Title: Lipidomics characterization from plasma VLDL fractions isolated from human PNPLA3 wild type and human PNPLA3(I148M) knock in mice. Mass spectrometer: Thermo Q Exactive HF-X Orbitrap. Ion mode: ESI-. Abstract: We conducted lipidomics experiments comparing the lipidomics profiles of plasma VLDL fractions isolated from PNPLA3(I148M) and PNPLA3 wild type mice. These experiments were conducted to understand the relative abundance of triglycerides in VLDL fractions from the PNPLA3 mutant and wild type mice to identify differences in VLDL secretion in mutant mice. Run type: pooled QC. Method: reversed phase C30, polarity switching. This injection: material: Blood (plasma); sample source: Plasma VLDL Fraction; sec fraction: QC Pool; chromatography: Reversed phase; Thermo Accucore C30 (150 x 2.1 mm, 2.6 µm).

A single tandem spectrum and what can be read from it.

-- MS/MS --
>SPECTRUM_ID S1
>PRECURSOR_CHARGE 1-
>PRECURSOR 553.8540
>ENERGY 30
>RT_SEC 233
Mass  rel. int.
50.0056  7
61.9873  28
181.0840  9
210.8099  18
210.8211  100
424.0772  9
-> Reads as inorganic or metal-containing ion. Confidence 0.65.
